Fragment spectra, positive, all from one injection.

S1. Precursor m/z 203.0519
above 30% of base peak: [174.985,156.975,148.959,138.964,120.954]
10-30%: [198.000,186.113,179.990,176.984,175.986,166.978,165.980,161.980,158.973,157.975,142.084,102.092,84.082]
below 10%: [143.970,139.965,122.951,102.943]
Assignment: Likely inorganic or metal-containing ion. A better scan would help confirm this. Elutes at 14 s.

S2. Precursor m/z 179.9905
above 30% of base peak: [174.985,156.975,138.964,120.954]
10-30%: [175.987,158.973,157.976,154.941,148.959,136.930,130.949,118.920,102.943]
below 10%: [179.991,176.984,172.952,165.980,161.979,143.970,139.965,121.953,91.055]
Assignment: Likely inorganic or metal-containing ion. Elutes at 14 s.

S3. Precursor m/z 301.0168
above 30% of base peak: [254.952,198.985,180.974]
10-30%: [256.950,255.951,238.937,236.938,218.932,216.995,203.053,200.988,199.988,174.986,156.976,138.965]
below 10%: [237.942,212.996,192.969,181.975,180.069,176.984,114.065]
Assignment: Losses from the precursor: C6H10O5 to 138.965. Elutes at 16 s.

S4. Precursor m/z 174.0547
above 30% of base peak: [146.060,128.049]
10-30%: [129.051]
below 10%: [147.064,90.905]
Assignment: [M+H]+ of C10H7NO2; best candidate, uncertain: 2-quinolinecarboxylic acid, O=C(O)c1ccc2ccccc2n1. Elutes at 79 s.
Annotated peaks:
146.060: C9H8NO+
128.049: C9H6N+
Possible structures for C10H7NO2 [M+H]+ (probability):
2-quinolinecarboxylic acid, O=C(O)c1ccc2ccccc2n1 (0.64)
other (0.36)

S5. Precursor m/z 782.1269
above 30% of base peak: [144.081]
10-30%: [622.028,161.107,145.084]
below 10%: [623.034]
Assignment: Fragments with one fitting formula: 161.107 C10H13N2+, 144.081 C10H10N+. Elutes at 83 s.

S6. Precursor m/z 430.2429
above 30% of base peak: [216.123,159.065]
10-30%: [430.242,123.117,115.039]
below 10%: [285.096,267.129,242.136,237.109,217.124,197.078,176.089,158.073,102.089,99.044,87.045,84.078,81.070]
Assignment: [M+H]+ of C21H35NO8, probably COC(=O)CCC(=O)OCCN1C(C)(C)CC(OC(=O)CCC(=O)OC)CC1(C)C. Class: Carboxylic acids and derivatives. Elutes at 207 s.
Annotated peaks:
430.242: precursor
216.123: C10H18NO4+
159.065: C7H11O4+ (piece *CCOC(=O)CCC(=O)OC)
123.117: C9H15+
115.039: C5H7O3+ (piece *C(=O)CCC(=O)OC)
99.044: C5H7O2+
87.045: C4H7O2+ (piece *CCC(=O)OC)
Possible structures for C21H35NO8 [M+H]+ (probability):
COC(=O)CCC(=O)OCCN1C(C)(C)CC(OC(=O)CCC(=O)OC)CC1(C)C (0.78)
other (0.22)

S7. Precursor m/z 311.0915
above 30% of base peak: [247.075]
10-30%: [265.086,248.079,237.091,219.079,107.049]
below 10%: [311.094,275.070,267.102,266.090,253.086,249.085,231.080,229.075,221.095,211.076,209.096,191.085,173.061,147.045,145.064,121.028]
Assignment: Ion C18H15O5+, likely [M+H]+ of C18H14O5; structure open. Elutes at 208 s.
Annotated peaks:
311.094: precursor
265.086: C17H13O3+
247.075: C17H11O2+
237.091: C16H13O2+
221.095: C16H13O+
219.079: C16H11O+
211.076: C14H11O2+
191.085: C15H11+
145.064: C10H9O+
121.028: C7H5O2+
107.049: C7H7O+

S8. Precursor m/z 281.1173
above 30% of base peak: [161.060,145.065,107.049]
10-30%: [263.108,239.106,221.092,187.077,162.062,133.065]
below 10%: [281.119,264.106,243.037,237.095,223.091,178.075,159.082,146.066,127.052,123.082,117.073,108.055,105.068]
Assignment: The ion is C18H17O3+. Elutes at 214 s.
Annotated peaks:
281.119: precursor
263.108: C18H15O2+
239.106: C16H15O2+
161.060: C10H9O2+
145.065: C10H9O+
133.065: C9H9O+
107.049: C7H7O+
Possible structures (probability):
Enterolactone, O=C1OCC(Cc2cccc(O)c2)C1Cc1cccc(O)c1 as [M+H-H2O]+ (0.24)
O=CC(=Cc1ccc(O)cc1)CC=Cc1ccc(O)cc1 as [M+H]+ (0.09)
other (0.67)

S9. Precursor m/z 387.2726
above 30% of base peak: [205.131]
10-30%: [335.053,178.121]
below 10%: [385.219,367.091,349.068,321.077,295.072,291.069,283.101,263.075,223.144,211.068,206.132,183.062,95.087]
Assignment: Best ion formula, uncertain: C20H36N4NaO2+. A better scan would help confirm this. Elutes at 218 s.
Annotated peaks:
223.144: C12H19N2O2+
205.131: C10H18N2NaO+

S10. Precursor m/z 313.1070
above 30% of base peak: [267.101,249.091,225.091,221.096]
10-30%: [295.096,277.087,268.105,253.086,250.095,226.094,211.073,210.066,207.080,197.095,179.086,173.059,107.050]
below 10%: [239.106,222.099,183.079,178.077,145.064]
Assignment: Ion C18H17O5+, likely [M+H]+ of C18H16O5; structure open. Elutes at 222 s.
Annotated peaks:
295.096: C18H15O4+
277.087: C18H13O3+
267.101: C17H15O3+
253.086: C16H13O3+
249.091: C17H13O2+
239.106: C16H15O2+
225.091: C15H13O2+
221.096: C16H13O+
207.080: C15H11O+
197.095: C14H13O+
179.086: C14H11+
173.059: C11H9O2+
145.064: C10H9O+
107.050: C7H7O+

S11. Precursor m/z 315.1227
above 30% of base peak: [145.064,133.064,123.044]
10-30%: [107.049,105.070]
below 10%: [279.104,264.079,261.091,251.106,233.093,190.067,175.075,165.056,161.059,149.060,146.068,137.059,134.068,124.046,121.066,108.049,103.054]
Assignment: Tentatively 6-Hydroxyenterolactone, O=C1OCC(Cc2cccc(O)c2)C1Cc1cc(O)ccc1O or a related isomer (C18H18O5, [M+H]+). Elutes at 230 s.
Annotated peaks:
279.104: C18H15O3+
261.091: C18H13O2+
175.075: C11H11O2+
161.059: C10H9O2+
149.060: C9H9O2+
145.064: C10H9O+
133.064: C9H9O+
107.049: C7H7O+
105.070: C8H9+
Possible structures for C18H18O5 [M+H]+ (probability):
5-Hydroxyenterolactone, O=C1OCC(Cc2cccc(O)c2)C1Cc1cc(O)cc(O)c1 (0.26)
4'-Hydroxyenterolactone, O=C1OCC(Cc2ccc(O)c(O)c2)C1Cc1cccc(O)c1 (0.10)
4-Hydroxyenterolactone, O=C1OCC(Cc2cccc(O)c2)C1Cc1ccc(O)c(O)c1 (0.08)
6'-Hydroxyenterolactone, O=C1OCC(Cc2cc(O)ccc2O)C1Cc1cccc(O)c1 (0.04)
6-Hydroxyenterolactone, O=C1OCC(Cc2cccc(O)c2)C1Cc1cc(O)ccc1O (0.04)
other (0.48)

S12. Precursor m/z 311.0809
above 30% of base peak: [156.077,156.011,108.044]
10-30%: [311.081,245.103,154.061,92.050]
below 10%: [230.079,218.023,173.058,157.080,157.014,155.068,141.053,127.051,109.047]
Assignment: [M+H]+ of C12H14N4O4S, probably Sulfadimethoxine, COc1cc(NS(=O)(=O)c2ccc(N)cc2)nc(OC)n1. Elutes at 231 s.
Annotated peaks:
311.081: precursor
245.103: C12H13N4O2+
218.023: C6H8N3O4S+ (piece *S(=O)(=O)Nc1cc(OC)nc(OC)n1)
156.077: C6H10N3O2+ (piece *Nc1cc(OC)nc(OC)n1)
156.011: C6H6NO2S+ (piece *S(=O)(=O)c1ccc(N)cc1)
154.061: C6H8N3O2+ (piece *Nc1cc(OC)nc(OC)n1)
108.044: C6H6NO+
92.050: C6H6N+ (piece *c1ccc(N)cc1)
Possible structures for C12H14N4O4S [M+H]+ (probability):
Sulfadimethoxine, COc1cc(NS(=O)(=O)c2ccc(N)cc2)nc(OC)n1 (0.79)
sulphamoprine, COc1cc(OC)nc(NS(=O)(=O)c2ccc(N)cc2)n1 (0.09)
Sulfadoxine, COc1ncnc(NS(=O)(=O)c2ccc(N)cc2)c1OC (0.05)
other (0.07)

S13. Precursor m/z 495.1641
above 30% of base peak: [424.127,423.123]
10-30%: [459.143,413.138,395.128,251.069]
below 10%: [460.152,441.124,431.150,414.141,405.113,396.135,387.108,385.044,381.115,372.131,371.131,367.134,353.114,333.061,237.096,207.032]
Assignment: Best ion formula, uncertain: C27H27O9+. Elutes at 232 s.
Annotated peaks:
459.143: C27H23O7+
431.150: C26H23O6+
423.123: C27H19O5+
413.138: C26H21O5+
405.113: C27H17O4+
395.128: C26H19O4+
387.108: C20H19O8+
367.134: C25H19O3+
251.069: C16H11O3+

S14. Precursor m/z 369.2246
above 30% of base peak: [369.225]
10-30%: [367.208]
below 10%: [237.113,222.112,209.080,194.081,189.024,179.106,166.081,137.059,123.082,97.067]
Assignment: Best ion formula, uncertain: C18H34NaO6+. A better scan would help confirm this. Elutes at 235 s.

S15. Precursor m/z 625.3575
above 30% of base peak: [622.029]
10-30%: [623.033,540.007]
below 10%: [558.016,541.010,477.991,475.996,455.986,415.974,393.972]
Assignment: The ion is C34H49N4O7+. A better scan would help confirm this. Some main peaks are unassigned, so the spectrum may be mixed. Elutes at 250 s.

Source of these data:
Source: Ceratotherium simum simum
Mass spectrometer: maXis
Preparation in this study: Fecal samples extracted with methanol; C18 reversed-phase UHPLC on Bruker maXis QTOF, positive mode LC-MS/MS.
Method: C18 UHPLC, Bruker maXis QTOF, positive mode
Material: feces
Extract: methanol
Dataset: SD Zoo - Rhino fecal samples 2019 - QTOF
Keywords: rhino, transition, fecal metabolome
